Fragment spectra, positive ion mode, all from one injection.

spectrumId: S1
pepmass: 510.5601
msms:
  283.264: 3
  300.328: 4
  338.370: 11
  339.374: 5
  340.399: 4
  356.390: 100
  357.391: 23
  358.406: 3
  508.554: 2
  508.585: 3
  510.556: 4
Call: Tentative formulas, best first: C34H72NO+ 0.21. RT 674 s.

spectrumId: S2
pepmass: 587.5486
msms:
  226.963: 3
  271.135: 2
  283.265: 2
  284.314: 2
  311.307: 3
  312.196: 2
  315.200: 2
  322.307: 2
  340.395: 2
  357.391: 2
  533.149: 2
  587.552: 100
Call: Tentative composition C36H72N2NaO2+. This ion alone may not settle the call. RT 674 s.

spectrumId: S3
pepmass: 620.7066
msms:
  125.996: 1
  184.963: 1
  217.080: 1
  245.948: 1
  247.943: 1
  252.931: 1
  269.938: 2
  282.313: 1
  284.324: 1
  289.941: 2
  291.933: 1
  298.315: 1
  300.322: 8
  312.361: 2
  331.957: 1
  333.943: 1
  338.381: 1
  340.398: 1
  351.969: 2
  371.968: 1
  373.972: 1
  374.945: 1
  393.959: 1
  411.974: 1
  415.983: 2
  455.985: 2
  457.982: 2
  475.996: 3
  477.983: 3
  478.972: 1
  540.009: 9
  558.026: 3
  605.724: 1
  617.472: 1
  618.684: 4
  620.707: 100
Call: Reads as inorganic or metal-containing ion. A better scan would help confirm this. Confidence 0.78. RT 687 s.

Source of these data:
Acquired on: maXis
Study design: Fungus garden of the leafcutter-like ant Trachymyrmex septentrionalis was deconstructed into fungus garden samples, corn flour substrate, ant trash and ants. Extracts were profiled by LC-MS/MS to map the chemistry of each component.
This injection: method: C18 reversed phase, ESI positive, maXis Q-TOF; run type: standard
Title: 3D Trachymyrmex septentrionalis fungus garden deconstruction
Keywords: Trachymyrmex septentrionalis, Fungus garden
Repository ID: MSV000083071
